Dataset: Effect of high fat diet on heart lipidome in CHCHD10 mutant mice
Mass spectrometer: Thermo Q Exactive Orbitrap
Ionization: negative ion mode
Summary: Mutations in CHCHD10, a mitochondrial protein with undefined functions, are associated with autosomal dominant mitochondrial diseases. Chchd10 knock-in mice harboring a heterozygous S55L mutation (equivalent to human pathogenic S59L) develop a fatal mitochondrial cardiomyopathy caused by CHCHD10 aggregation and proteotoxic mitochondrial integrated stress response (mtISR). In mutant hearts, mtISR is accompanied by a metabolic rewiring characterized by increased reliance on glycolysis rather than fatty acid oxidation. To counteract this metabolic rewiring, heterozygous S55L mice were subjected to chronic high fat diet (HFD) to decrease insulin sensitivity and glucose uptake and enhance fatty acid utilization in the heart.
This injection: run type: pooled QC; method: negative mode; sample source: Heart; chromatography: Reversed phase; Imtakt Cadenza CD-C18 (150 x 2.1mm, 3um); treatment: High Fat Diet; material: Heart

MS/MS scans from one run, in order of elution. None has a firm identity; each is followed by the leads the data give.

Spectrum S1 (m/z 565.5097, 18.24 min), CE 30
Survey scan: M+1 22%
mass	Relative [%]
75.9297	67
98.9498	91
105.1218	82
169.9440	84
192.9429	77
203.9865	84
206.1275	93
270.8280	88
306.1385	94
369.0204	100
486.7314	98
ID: Reads as inorganic or metal-containing ion. Confidence 0.65.

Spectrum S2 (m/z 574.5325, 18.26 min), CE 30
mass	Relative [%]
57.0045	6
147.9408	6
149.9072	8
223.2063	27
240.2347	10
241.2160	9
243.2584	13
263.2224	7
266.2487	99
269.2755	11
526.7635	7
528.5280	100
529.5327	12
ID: Losses from the precursor: CH2O2 to 528.5280. Formula: undetermined. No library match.

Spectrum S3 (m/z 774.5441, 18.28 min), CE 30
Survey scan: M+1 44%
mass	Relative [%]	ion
59.0135	2
78.9589	30	O3P-
140.0117	8	C2H7NO4P-
168.0430	22	C4H11NO4P-
196.0379	7	C5H11NO5P-
231.2109	2
265.2542	3
283.2411	1
285.2591	9	C21H33-
327.2317	3
329.2486	100	C22H33O2-
330.2502	1
331.2642	1
444.2887	7	C23H43NO5P-
462.2996	16	C23H45NO6P-
715.5761	29
774.5427	18	precursor
ID: Tentatively the lipid PE O-40:7 (C45H78NO7P, [M-H]-). Confidence 0.53.

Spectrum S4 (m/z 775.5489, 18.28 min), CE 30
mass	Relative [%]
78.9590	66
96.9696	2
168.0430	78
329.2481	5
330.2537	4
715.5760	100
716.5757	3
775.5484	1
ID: Ion formula probably C45H77NO7P-. The selected precursor is its M+1 isotope peak. Confidence 0.75. The spectrum may be mixed.

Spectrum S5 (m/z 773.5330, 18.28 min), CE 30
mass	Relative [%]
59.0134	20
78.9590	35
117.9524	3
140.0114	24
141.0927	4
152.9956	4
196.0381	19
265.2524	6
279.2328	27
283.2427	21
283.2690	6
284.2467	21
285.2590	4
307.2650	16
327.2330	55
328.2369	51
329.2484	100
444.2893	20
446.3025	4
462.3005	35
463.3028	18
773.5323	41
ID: [M-H]- of PE O-40:8, C45H76NO7P. The selected precursor is its M+1 isotope peak. Confidence 0.93.

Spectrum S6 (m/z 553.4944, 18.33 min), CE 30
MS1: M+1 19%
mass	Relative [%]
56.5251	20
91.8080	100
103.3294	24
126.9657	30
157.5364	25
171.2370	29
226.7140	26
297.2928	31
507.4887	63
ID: Ion formula probably C33H65N2O4-. A better scan would help confirm this. Much of the strong signal is not assigned to this ion.

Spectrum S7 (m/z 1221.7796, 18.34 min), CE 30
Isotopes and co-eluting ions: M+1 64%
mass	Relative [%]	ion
87.0088	100	C3H3O3-
281.0816	25	C17H13O4-
290.0899	48	C14H14N2O5-•
711.4947	30
ID: Tentatively GM3 d18:1/21:0, CCCCCCCCCCCCCC=CC(O)C(COC1OC(CO)C(OC2OC(CO)C(O)C(OC3(C(=O)O)CC(O)C(NC(C)=O)C(C(O)C(O)CO)O3)C2O)C(O)C1O)NC(=O)CCCCCCCCCCCCCCCCCCCC or a related isomer (C62H114N2O21, [M-H]-). A better scan would help confirm this. Confidence 0.51.
Possible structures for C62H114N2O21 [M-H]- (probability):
0.24 GM3 d18:1/21:0, CCCCCCCCCCCCCC=CC(O)C(COC1OC(CO)C(OC2OC(CO)C(O)C(OC3(C(=O)O)CC(O)C(NC(C)=O)C(C(O)C(O)CO)O3)C2O)C(O)C1O)NC(=O)CCCCCCCCCCCCCCCCCCCC
0.21 GM3 d20:1/19:0, CCCCCCCCCCCCCCCC=CC(O)C(COC1OC(CO)C(OC2OC(CO)C(O)C(OC3(C(=O)O)CC(O)C(NC(C)=O)C(C(O)C(O)CO)O3)C2O)C(O)C1O)NC(=O)CCCCCCCCCCCCCCCCCC
0.55 something else

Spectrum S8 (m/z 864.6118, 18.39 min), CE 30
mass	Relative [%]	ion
66.0269	9
71.1022	11
78.9589	47	O3P-
96.9695	12	H2O4P-
121.1181	12
152.9957	47	C3H6O5P-
208.0665	10
223.0020	11	C6H8O7P-
241.0117	71	C6H10O8P-
281.2494	100	C18H33O2-
282.2533	52
283.2645	89	C18H35O2-
284.2678	53
299.9789	11
329.2505	20
355.2635	20	C24H35O2-
466.3330	14	C30H44NO3-
485.0240	14
804.5894	18	C47H83NO7P- (C2H4O2 lost)
ID: Ion formula probably C49H87NO9P-. The spectrum may be mixed.

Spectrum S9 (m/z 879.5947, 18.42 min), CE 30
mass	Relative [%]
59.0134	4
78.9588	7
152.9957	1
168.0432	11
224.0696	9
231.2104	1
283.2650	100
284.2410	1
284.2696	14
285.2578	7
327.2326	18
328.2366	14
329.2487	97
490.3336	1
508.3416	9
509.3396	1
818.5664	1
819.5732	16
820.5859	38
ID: [M+HCOO]- of PC 40:6, C48H84NO8P. The selected precursor is its M+1 isotope peak. Confidence 0.90.

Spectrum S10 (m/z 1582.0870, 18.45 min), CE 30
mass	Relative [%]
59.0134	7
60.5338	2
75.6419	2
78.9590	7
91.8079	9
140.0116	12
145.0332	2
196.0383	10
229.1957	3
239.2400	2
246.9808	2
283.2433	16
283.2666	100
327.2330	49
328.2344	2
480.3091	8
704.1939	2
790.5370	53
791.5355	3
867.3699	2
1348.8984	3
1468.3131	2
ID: Ion formula C90H155N2O16P2-; adduct and structure open. This ion alone may not settle the call.

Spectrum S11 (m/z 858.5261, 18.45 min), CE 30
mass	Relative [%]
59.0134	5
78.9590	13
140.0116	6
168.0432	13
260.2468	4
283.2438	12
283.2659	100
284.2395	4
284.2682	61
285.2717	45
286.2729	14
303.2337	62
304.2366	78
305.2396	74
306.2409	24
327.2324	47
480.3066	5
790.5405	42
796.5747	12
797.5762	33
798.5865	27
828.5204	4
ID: Ion formula C46H78NNaO10P-; adduct and structure open. This ion alone may not settle the call. The spectrum may be mixed.

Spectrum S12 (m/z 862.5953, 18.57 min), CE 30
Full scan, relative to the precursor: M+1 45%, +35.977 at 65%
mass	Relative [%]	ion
78.9589	25	O3P-
168.0434	10	C4H11NO4P-
189.9563	5
224.0690	6	C7H15NO5P-
267.2690	8	C18H35O-
283.2422	46	C21H31-
311.2963	9	C20H39O2-
327.2330	100	C22H31O2-
474.3330	8
492.3453	34	C25H51NO6P-
802.5780	51
ID: Tentatively the lipid PC O-40:7 (C48H84NO7P, [M+HCOO]-). Confidence 0.52.

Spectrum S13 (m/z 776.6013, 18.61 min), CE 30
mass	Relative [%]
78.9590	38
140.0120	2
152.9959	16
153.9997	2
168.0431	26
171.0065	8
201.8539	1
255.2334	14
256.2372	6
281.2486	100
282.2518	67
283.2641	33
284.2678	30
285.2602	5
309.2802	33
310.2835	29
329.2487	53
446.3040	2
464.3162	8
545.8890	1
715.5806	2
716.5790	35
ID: Likely the lipid SM 36:1;O2 (C41H83N2O6P, [M+HCOO]-). The selected precursor is its M+1 isotope peak. Confidence 0.82. The spectrum may be mixed.

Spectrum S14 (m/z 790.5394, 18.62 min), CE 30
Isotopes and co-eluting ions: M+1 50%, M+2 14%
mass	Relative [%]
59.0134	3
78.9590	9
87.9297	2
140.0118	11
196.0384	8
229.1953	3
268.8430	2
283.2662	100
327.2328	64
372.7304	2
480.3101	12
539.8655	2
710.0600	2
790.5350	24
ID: Ion formula C45H77NO8P-; adduct and structure open.

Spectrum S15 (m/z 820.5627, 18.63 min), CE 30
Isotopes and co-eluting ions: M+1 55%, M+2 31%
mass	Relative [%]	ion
78.9589	3
168.0433	4
224.0690	1
279.2009	1
279.2328	100	C18H31O2-
280.2359	3
283.2644	37	C18H35O2-
508.3415	3
770.5724	20
ID: Tentatively the lipid PC 36:2 (C44H84NO8P, [M+Cl]-). Confidence 0.67.

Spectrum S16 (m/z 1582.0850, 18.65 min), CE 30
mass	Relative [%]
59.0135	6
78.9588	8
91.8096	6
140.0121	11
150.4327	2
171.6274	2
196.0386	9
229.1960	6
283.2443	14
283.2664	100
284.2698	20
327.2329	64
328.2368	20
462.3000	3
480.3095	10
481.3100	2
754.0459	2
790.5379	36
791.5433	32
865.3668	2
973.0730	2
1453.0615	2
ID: Ion formula C90H155N2O16P2-; adduct and structure open. This ion alone may not settle the call.

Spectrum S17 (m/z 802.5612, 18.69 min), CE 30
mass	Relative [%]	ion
70.9933	2
78.9590	97	O3P-
87.9218	2
93.8623	2
122.9858	3
152.9962	4
168.0430	89	C4H11NO4P-
169.0471	8
244.0675	2
255.2333	8	C16H31O2-
279.2328	20	C18H31O2-
283.2646	12	C18H35O2-
441.5292	2
664.9642	2
741.5907	38
742.5962	100
ID: Ion formula probably C43H81NO10P-. Class: Glycerophospholipids. Confidence 0.76. The spectrum may be mixed.

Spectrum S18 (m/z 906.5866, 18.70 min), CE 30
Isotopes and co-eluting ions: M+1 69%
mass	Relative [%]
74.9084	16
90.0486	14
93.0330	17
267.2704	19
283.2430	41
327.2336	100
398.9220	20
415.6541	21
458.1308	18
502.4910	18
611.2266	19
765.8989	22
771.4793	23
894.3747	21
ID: Ion formula probably C50H85NO11P-.

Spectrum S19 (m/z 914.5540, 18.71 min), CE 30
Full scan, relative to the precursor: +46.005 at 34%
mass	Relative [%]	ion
74.0198	13
90.9984	15
128.0356	69
128.9596	81
201.8410	17
206.2650	15
215.9725	15
253.3010	16
261.9418	16
279.2334	100
283.2650	21	C18H35O2-
602.8834	19
746.5978	15
907.6381	19
ID: Likely the lipid PE O-42:8 (C47H80NO7P, [M+CF3COO]-). This ion alone may not settle the call. Confidence 0.74.

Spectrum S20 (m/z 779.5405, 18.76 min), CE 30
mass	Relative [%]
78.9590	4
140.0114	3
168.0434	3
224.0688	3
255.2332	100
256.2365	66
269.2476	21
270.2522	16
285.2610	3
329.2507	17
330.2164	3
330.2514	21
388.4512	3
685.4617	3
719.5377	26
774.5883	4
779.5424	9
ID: Ion formula probably C44H77NO8P-. The selected precursor is its M+1 isotope peak. Confidence 0.71. The spectrum may be mixed.

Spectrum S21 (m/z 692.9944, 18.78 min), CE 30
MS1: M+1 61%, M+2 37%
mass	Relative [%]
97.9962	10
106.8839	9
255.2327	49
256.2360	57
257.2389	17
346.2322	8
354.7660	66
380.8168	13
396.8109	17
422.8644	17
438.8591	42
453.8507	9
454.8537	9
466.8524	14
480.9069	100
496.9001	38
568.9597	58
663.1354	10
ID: Reads as inorganic or metal-containing ion. Confidence 0.80.

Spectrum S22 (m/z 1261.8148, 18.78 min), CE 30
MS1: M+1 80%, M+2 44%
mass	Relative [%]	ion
87.0086	100	C3H3O3-
170.9530	16
183.9600	17
290.0883	91	C11H16NO8-
342.7936	18
877.2914	19
ID: Tentatively GM3 d18:1/24:1, CCCCCCCCC=CCCCCCCCCCCCCCC(=O)NC(COC1OC(CO)C(OC2OC(CO)C(O)C(OC3(C(=O)O)CC(O)C(NC(C)=O)C(C(O)C(O)CO)O3)C2O)C(O)C1O)C(O)C=CCCCCCCCCCCCCC or a related isomer (C65H118N2O21, [M-H]-). Confidence 0.54.
Possible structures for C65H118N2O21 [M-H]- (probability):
0.54 GM3 d18:1/24:1, CCCCCCCCC=CCCCCCCCCCCCCCC(=O)NC(COC1OC(CO)C(OC2OC(CO)C(O)C(OC3(C(=O)O)CC(O)C(NC(C)=O)C(C(O)C(O)CO)O3)C2O)C(O)C1O)C(O)C=CCCCCCCCCCCCCC
0.05 GM3 d20:1/22:1, CCCCCCCCC=CCCCCCCCCCCCC(=O)NC(COC1OC(CO)C(OC2OC(CO)C(O)C(OC3(C(=O)O)CC(O)C(NC(C)=O)C(C(O)C(O)CO)O3)C2O)C(O)C1O)C(O)C=CCCCCCCCCCCCCCCC
0.03 GM3 d20:0/22:2, CCCCCC=CCC=CCCCCCCCCCCCC(=O)NC(COC1OC(CO)C(OC2OC(CO)C(O)C(OC3(C(=O)O)CC(O)C(NC(C)=O)C(C(O)C(O)CO)O3)C2O)C(O)C1O)C(O)CCCCCCCCCCCCCCCCC
0.38 something else
